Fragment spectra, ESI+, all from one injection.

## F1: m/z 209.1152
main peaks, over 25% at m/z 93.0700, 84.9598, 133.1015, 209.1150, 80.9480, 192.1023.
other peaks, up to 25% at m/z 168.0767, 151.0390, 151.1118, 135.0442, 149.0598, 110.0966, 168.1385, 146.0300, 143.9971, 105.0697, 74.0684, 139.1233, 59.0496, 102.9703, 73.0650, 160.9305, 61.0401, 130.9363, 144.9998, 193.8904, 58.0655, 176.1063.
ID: Ion formula probably C10H18NaO3+. This spectrum alone may not be enough to confirm it. Some main peaks are unassigned, so the spectrum may be mixed. Retention time: 162 s.

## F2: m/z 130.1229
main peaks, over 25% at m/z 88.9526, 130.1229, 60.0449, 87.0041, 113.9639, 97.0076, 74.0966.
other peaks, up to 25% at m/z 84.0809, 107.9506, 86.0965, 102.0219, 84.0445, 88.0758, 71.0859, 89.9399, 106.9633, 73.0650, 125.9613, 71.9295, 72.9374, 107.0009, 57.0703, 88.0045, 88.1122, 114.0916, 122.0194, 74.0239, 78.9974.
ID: Ion formula probably C7H16NO+. Retention time: 163 s.

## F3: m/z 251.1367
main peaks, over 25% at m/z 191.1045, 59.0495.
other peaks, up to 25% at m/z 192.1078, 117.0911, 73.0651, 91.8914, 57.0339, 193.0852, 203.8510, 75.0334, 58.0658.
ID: By mass alone: 117.0911 C6H13O2+, 73.0651 C4H9O+, 59.0495 C3H7O+. Retention time: 163 s.

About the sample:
Source: Homo sapiens
Acquired on: Q Exactive
Material: serum
Data set: U19 T1000 Serum Untargeted Metabolomics
MassIVE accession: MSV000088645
